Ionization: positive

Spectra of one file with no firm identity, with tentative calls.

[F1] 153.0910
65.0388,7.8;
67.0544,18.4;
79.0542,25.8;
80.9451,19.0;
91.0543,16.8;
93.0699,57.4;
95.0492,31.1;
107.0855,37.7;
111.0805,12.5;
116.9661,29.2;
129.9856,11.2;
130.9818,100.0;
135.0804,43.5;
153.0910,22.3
Ion formula C9H13O2+; adduct and structure open.
Peak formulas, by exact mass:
  65.0388 = C5H5+ (loss of C4H8O2)
  67.0544 = C5H7+ (loss of C4H6O2)
  79.0542 = C6H7+ (loss of C3H6O2)
  91.0543 = C7H7+ (loss of C2H6O2)
  93.0699 = C7H9+ (loss of C2H4O2)
  95.0492 = C6H7O+ (loss of C3H6O)
  107.0855 = C8H11+ (loss of CH2O2)
  111.0805 = C7H11O+ (loss of C2H2O)
  135.0804 = C9H11O+ (loss of H2O)
  153.0910 = precursor

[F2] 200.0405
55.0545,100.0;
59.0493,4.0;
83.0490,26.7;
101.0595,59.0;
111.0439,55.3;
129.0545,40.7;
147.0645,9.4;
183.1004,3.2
No confident match or formula.

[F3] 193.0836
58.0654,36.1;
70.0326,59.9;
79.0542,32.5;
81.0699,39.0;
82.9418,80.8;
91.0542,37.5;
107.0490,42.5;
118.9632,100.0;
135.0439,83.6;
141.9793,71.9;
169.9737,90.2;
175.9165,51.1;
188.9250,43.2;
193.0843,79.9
Fragments with one fitting formula: 81.0699 C6H9+, 79.0542 C6H7+, 58.0654 C3H8N+.

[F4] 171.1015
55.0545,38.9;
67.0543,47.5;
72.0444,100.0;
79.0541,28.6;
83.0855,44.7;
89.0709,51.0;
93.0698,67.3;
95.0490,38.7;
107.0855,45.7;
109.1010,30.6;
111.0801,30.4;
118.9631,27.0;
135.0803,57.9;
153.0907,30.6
Ion C9H15O3+, likely [M+H]+ of C9H14O3; structure open.
Structure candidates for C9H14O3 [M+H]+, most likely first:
  5-(4-oxopentyl)oxolan-2-one, CC(=O)CCCC1CCC(=O)O1 (0.18)
  6-(3-oxobutyl)oxan-2-one, CC(=O)CCC1CCCC(=O)O1 (0.04)
  none of these (0.78)
Peak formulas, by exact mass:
  55.0545 = C4H7+ (loss of C5H8O3)
  67.0543 = C5H7+ (loss of C4H8O3)
  79.0541 = C6H7+ (loss of C3H8O3)
  83.0855 = C6H11+ (loss of C3H4O3)
  93.0698 = C7H9+ (loss of C2H6O3)
  95.0490 = C6H7O+ (loss of C3H8O2)
  107.0855 = C8H11+ (loss of CH2O2 + H2O)
  109.1010 = C8H13+ (loss of CH2O3)
  111.0801 = C7H11O+ (loss of C2H4O2)
  135.0803 = C9H11O+ (loss of 2 H2O)
  153.0907 = C9H13O2+ (loss of H2O)

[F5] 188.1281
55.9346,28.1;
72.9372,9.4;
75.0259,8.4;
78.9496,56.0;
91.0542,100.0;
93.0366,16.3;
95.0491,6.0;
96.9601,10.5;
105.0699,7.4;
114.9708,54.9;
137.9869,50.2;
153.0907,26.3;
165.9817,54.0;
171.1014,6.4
Ion C9H18NO3+, likely [M+NH4]+ of C9H14O3; structure open. Some main peaks are unassigned, so the spectrum may be mixed.

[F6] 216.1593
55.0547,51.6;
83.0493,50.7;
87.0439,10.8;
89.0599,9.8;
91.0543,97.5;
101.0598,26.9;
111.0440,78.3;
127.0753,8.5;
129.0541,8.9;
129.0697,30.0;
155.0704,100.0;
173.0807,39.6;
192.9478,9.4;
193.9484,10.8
Ion formula probably C11H22NO3+.
Peak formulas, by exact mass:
  55.0547 = C4H7+ (loss of C7H15NO3)
  83.0493 = C5H7O+ (loss of C6H15NO2)
  87.0439 = C4H7O2+ (loss of C7H15NO)
  91.0543 = C7H7+ (loss of C4H15NO3)
  101.0598 = C5H9O2+ (loss of C6H13NO)
  111.0440 = C6H7O2+ (loss of C5H15NO)
  127.0753 = C7H11O2+ (loss of C4H11NO)
  129.0541 = C6H9O3+ (loss of C5H13N)

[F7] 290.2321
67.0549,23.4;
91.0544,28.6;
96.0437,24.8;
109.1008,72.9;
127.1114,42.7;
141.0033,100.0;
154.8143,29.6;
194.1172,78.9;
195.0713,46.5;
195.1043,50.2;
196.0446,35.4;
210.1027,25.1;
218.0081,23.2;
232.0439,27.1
Fragments with one fitting formula: 67.0549 C5H7+.

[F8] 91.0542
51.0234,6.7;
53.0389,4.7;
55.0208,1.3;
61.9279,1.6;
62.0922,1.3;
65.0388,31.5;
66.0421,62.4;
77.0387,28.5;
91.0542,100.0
Ion formula C7H7+; adduct and structure open.
Peak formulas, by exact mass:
  51.0234 = C4H3+ (loss of C3H4)
  53.0389 = C4H5+ (loss of C3H2)
  65.0388 = C5H5+ (loss of C2H2)
  77.0387 = C6H5+ (loss of CH2)
  91.0542 = precursor
